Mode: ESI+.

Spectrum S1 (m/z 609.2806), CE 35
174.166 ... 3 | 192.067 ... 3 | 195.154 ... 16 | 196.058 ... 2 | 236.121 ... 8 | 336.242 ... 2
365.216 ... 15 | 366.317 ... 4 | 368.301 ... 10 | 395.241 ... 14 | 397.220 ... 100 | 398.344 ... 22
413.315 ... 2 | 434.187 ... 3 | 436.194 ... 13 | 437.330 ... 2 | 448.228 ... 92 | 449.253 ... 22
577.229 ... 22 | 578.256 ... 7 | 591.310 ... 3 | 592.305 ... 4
[M+H]+ of C33H40N2O9; best candidate, uncertain: Reserpine, COC(=O)C1C2CC3c4[nH]c5cc(OC)ccc5c4CCN3CC2CC(OC(=O)c2cc(OC)c(OC)c(OC)c2)C1OC. This scan alone may not settle the call. Estimated probability 0.51. RT 7.7 min.
Possible structures for C33H40N2O9 [M+H]+ (probability): 0.51 Reserpine, COC(=O)C1C2CC3c4[nH]c5cc(OC)ccc5c4CCN3CC2CC(OC(=O)c2cc(OC)c(OC)c(OC)c2)C1OC; 0.20 Methoserpidine, COC(=O)C1C2CC3c4[nH]c5ccc(OC)cc5c4CCN3CC2CC(OC(=O)c2cc(OC)c(OC)c(OC)c2)C1OC; 0.29 none of these

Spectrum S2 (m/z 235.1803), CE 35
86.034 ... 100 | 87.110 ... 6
Best ion formula, uncertain: C14H23N2O+. Some main peaks are unassigned, so the spectrum may be mixed. RT 7.7 min.

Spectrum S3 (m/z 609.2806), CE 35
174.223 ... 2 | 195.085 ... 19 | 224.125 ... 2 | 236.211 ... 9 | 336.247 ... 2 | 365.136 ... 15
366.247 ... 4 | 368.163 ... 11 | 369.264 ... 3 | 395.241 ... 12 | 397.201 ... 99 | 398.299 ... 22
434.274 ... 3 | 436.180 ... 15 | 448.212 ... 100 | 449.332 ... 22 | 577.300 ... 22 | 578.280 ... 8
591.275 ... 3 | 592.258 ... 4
[M+H]+ of C33H40N2O9; best candidate, uncertain: Reserpine, COC(=O)C1C2CC3c4[nH]c5cc(OC)ccc5c4CCN3CC2CC(OC(=O)c2cc(OC)c(OC)c(OC)c2)C1OC. This scan alone may not settle the call. Estimated probability 0.52. RT 7.7 min.
Possible structures for C33H40N2O9 [M+H]+ (probability): 0.52 Reserpine, COC(=O)C1C2CC3c4[nH]c5cc(OC)ccc5c4CCN3CC2CC(OC(=O)c2cc(OC)c(OC)c(OC)c2)C1OC; 0.20 Methoserpidine, COC(=O)C1C2CC3c4[nH]c5ccc(OC)cc5c4CCN3CC2CC(OC(=O)c2cc(OC)c(OC)c(OC)c2)C1OC; 0.28 none of these

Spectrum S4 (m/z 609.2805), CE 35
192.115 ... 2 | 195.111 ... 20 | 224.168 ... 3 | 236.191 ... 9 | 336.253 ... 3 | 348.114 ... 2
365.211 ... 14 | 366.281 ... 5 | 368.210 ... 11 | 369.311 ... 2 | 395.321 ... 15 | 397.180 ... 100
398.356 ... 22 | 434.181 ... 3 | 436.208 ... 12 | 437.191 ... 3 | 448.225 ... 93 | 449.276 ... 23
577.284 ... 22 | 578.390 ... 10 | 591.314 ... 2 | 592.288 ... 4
[M+H]+ of C33H40N2O9; best candidate, uncertain: Reserpine, COC(=O)C1C2CC3c4[nH]c5cc(OC)ccc5c4CCN3CC2CC(OC(=O)c2cc(OC)c(OC)c(OC)c2)C1OC. This scan alone may not settle the call. Estimated probability 0.51. RT 7.7 min.
Possible structures for C33H40N2O9 [M+H]+ (probability): 0.51 Reserpine, COC(=O)C1C2CC3c4[nH]c5cc(OC)ccc5c4CCN3CC2CC(OC(=O)c2cc(OC)c(OC)c(OC)c2)C1OC; 0.17 Methoserpidine, COC(=O)C1C2CC3c4[nH]c5ccc(OC)cc5c4CCN3CC2CC(OC(=O)c2cc(OC)c(OC)c(OC)c2)C1OC; 0.32 none of these

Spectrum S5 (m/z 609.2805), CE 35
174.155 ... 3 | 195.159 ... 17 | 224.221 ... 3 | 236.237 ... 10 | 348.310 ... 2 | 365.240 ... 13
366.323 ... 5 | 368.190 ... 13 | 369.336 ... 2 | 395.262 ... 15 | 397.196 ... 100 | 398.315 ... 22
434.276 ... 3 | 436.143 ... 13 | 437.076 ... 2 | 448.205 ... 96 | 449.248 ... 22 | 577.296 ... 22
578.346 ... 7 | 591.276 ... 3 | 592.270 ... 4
[M+H]+ of C33H40N2O9; best candidate, uncertain: Reserpine, COC(=O)C1C2CC3c4[nH]c5cc(OC)ccc5c4CCN3CC2CC(OC(=O)c2cc(OC)c(OC)c(OC)c2)C1OC. This scan alone may not settle the call. Estimated probability 0.51. RT 7.8 min.
Possible structures for C33H40N2O9 [M+H]+ (probability): 0.51 Reserpine, COC(=O)C1C2CC3c4[nH]c5cc(OC)ccc5c4CCN3CC2CC(OC(=O)c2cc(OC)c(OC)c(OC)c2)C1OC; 0.20 Methoserpidine, COC(=O)C1C2CC3c4[nH]c5ccc(OC)cc5c4CCN3CC2CC(OC(=O)c2cc(OC)c(OC)c(OC)c2)C1OC; 0.29 none of these

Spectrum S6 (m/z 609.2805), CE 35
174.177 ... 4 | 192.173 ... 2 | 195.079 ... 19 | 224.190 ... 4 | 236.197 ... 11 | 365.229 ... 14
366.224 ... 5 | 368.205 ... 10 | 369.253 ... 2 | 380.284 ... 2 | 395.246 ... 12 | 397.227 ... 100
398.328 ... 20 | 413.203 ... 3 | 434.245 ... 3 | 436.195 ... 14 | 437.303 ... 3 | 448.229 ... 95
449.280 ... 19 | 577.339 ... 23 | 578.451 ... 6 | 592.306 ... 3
[M+H]+ of C33H40N2O9; best candidate, uncertain: Reserpine, COC(=O)C1C2CC3c4[nH]c5cc(OC)ccc5c4CCN3CC2CC(OC(=O)c2cc(OC)c(OC)c(OC)c2)C1OC. This scan alone may not settle the call. Estimated probability 0.51. RT 7.8 min.
Possible structures for C33H40N2O9 [M+H]+ (probability): 0.51 Reserpine, COC(=O)C1C2CC3c4[nH]c5cc(OC)ccc5c4CCN3CC2CC(OC(=O)c2cc(OC)c(OC)c(OC)c2)C1OC; 0.12 Methoserpidine, COC(=O)C1C2CC3c4[nH]c5ccc(OC)cc5c4CCN3CC2CC(OC(=O)c2cc(OC)c(OC)c(OC)c2)C1OC; 0.37 none of these

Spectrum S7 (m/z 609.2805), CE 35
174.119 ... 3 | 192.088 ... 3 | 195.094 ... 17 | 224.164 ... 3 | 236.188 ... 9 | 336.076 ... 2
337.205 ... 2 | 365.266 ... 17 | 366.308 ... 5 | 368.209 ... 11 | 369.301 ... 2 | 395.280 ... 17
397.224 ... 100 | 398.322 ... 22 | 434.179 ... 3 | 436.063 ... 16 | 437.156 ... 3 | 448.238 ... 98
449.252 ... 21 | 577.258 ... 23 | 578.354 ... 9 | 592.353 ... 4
[M+H]+ of C33H40N2O9; best candidate, uncertain: Reserpine, COC(=O)C1C2CC3c4[nH]c5cc(OC)ccc5c4CCN3CC2CC(OC(=O)c2cc(OC)c(OC)c(OC)c2)C1OC. This scan alone may not settle the call. Estimated probability 0.51. RT 7.8 min.
Possible structures for C33H40N2O9 [M+H]+ (probability): 0.51 Reserpine, COC(=O)C1C2CC3c4[nH]c5cc(OC)ccc5c4CCN3CC2CC(OC(=O)c2cc(OC)c(OC)c(OC)c2)C1OC; 0.17 Methoserpidine, COC(=O)C1C2CC3c4[nH]c5ccc(OC)cc5c4CCN3CC2CC(OC(=O)c2cc(OC)c(OC)c(OC)c2)C1OC; 0.32 none of these

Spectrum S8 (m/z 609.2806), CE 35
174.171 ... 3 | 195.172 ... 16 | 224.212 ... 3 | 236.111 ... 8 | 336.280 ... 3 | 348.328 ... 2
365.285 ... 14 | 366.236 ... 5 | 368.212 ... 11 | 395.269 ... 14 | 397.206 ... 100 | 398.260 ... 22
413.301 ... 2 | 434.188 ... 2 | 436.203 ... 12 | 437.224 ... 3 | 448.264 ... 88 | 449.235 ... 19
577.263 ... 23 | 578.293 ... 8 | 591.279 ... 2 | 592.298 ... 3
[M+H]+ of C33H40N2O9; best candidate, uncertain: Reserpine, COC(=O)C1C2CC3c4[nH]c5cc(OC)ccc5c4CCN3CC2CC(OC(=O)c2cc(OC)c(OC)c(OC)c2)C1OC. Estimated probability 0.56. RT 7.8 min.
Possible structures for C33H40N2O9 [M+H]+ (probability): 0.56 Reserpine, COC(=O)C1C2CC3c4[nH]c5cc(OC)ccc5c4CCN3CC2CC(OC(=O)c2cc(OC)c(OC)c(OC)c2)C1OC; 0.05 Methoserpidine, COC(=O)C1C2CC3c4[nH]c5ccc(OC)cc5c4CCN3CC2CC(OC(=O)c2cc(OC)c(OC)c(OC)c2)C1OC; 0.39 none of these

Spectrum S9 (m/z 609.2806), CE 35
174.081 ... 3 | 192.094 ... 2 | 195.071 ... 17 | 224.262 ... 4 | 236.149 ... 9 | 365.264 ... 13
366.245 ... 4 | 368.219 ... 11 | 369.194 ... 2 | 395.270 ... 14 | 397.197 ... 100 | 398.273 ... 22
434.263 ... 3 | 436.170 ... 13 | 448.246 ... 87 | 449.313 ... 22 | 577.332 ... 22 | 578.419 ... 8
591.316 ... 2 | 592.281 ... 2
[M+H]+ of C33H40N2O9; best candidate, uncertain: Reserpine, COC(=O)C1C2CC3c4[nH]c5cc(OC)ccc5c4CCN3CC2CC(OC(=O)c2cc(OC)c(OC)c(OC)c2)C1OC. This scan alone may not settle the call. Estimated probability 0.52. RT 7.9 min.
Possible structures for C33H40N2O9 [M+H]+ (probability): 0.52 Reserpine, COC(=O)C1C2CC3c4[nH]c5cc(OC)ccc5c4CCN3CC2CC(OC(=O)c2cc(OC)c(OC)c(OC)c2)C1OC; 0.05 Methoserpidine, COC(=O)C1C2CC3c4[nH]c5ccc(OC)cc5c4CCN3CC2CC(OC(=O)c2cc(OC)c(OC)c(OC)c2)C1OC; 0.43 none of these

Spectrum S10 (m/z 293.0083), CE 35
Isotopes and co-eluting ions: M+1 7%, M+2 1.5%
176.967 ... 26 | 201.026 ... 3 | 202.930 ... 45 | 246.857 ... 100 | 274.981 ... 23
Reads as inorganic or metal-containing ion. Estimated probability 0.80. RT 7.9 min.

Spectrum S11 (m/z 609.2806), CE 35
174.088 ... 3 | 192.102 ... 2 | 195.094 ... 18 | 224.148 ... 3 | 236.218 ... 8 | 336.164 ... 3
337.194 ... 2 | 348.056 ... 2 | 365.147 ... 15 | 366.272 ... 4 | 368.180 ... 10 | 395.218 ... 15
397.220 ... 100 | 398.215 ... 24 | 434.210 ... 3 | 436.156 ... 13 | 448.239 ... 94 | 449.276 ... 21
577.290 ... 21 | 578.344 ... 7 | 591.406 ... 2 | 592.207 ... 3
[M+H]+ of C33H40N2O9; best candidate, uncertain: Reserpine, COC(=O)C1C2CC3c4[nH]c5cc(OC)ccc5c4CCN3CC2CC(OC(=O)c2cc(OC)c(OC)c(OC)c2)C1OC. Estimated probability 0.56. RT 7.9 min.
Possible structures for C33H40N2O9 [M+H]+ (probability): 0.56 Reserpine, COC(=O)C1C2CC3c4[nH]c5cc(OC)ccc5c4CCN3CC2CC(OC(=O)c2cc(OC)c(OC)c(OC)c2)C1OC; 0.20 Methoserpidine, COC(=O)C1C2CC3c4[nH]c5ccc(OC)cc5c4CCN3CC2CC(OC(=O)c2cc(OC)c(OC)c(OC)c2)C1OC; 0.24 none of these

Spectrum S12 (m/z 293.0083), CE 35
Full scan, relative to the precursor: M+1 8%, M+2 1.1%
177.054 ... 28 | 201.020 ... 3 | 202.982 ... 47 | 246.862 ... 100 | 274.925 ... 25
Reads as inorganic or metal-containing ion. Estimated probability 0.65. RT 7.9 min.

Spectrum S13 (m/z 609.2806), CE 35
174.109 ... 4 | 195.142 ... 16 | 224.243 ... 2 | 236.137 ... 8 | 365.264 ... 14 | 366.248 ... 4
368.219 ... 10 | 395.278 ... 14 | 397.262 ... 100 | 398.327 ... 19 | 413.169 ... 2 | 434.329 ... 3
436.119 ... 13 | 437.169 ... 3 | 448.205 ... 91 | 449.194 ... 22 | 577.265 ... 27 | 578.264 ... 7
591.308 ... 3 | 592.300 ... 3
[M+H]+ of C33H40N2O9; best candidate, uncertain: Reserpine, COC(=O)C1C2CC3c4[nH]c5cc(OC)ccc5c4CCN3CC2CC(OC(=O)c2cc(OC)c(OC)c(OC)c2)C1OC. Estimated probability 0.62. RT 7.9 min.
Possible structures for C33H40N2O9 [M+H]+ (probability): 0.62 Reserpine, COC(=O)C1C2CC3c4[nH]c5cc(OC)ccc5c4CCN3CC2CC(OC(=O)c2cc(OC)c(OC)c(OC)c2)C1OC; 0.38 none of these

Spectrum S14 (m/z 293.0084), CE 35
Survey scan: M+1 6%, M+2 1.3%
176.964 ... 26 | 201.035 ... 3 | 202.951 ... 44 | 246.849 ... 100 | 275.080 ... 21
Reads as inorganic or metal-containing ion. Estimated probability 0.65. RT 7.9 min.

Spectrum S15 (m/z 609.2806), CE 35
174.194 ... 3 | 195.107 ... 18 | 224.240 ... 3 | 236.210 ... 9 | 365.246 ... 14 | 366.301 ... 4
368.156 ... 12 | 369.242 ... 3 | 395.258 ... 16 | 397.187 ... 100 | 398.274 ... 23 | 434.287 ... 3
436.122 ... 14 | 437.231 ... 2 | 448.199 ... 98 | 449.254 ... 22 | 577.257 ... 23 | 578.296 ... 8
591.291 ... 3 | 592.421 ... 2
[M+H]+ of C33H40N2O9; best candidate, uncertain: Reserpine, COC(=O)C1C2CC3c4[nH]c5cc(OC)ccc5c4CCN3CC2CC(OC(=O)c2cc(OC)c(OC)c(OC)c2)C1OC. This scan alone may not settle the call. Estimated probability 0.52. RT 8.0 min.
Possible structures for C33H40N2O9 [M+H]+ (probability): 0.52 Reserpine, COC(=O)C1C2CC3c4[nH]c5cc(OC)ccc5c4CCN3CC2CC(OC(=O)c2cc(OC)c(OC)c(OC)c2)C1OC; 0.14 Methoserpidine, COC(=O)C1C2CC3c4[nH]c5ccc(OC)cc5c4CCN3CC2CC(OC(=O)c2cc(OC)c(OC)c(OC)c2)C1OC; 0.34 none of these

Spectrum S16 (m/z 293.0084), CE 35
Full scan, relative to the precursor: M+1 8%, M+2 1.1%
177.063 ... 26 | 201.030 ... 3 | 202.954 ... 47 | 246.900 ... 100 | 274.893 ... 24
Reads as inorganic or metal-containing ion. This scan alone may not settle the call. Estimated probability 0.78. RT 8.0 min.

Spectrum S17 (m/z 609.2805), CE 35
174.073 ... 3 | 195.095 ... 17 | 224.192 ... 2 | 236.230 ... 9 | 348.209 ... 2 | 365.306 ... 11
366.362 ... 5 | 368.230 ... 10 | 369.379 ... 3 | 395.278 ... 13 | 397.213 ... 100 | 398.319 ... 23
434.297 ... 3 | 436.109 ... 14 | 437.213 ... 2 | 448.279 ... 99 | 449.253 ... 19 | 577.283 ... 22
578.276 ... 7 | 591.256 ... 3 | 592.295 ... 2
[M+H]+ of C33H40N2O9; best candidate, uncertain: Reserpine, COC(=O)C1C2CC3c4[nH]c5cc(OC)ccc5c4CCN3CC2CC(OC(=O)c2cc(OC)c(OC)c(OC)c2)C1OC. RT 8.0 min.

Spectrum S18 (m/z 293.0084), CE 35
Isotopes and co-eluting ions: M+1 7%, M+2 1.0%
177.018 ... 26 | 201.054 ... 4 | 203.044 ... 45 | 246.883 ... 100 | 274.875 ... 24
Reads as inorganic or metal-containing ion. This scan alone may not settle the call. Estimated probability 0.78. RT 8.0 min.

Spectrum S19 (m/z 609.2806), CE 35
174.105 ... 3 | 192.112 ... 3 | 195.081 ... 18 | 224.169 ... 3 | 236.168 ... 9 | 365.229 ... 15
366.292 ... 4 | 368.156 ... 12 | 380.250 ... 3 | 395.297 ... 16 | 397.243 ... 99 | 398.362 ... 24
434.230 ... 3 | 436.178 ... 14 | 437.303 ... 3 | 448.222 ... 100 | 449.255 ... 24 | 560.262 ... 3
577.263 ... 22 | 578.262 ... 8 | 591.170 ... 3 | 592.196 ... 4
Best ion formula, uncertain: C33H41N2O9+. This scan alone may not settle the call. RT 8.0 min.

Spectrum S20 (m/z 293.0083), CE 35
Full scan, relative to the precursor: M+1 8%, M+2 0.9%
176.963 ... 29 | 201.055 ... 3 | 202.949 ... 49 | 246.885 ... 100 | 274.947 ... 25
Reads as inorganic or metal-containing ion. Estimated probability 0.80. RT 8.0 min.

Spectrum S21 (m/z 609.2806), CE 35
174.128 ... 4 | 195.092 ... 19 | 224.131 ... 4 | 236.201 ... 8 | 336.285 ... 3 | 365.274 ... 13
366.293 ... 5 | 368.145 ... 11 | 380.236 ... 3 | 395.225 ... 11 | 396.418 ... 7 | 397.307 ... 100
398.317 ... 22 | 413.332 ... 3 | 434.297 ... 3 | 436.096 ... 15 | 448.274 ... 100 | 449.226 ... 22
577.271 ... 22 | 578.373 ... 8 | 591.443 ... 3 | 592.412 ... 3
Best ion formula, uncertain: C33H41N2O9+. This scan alone may not settle the call. Estimated probability 0.87. RT 8.0 min.

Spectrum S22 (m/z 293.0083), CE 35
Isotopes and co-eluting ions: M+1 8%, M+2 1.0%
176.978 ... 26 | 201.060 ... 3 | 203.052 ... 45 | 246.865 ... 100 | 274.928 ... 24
Reads as inorganic or metal-containing ion. Estimated probability 0.80. RT 8.1 min.

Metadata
Study organism: Cucurbita maxima
Instrument: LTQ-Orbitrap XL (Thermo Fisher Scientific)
Sample metadata: organism: Cucurbita maxima; treatment: raw; isolate: KDRI2022_SE67_CM0001; tissue: fruit
Study: LC-MS analysis of boiled squash
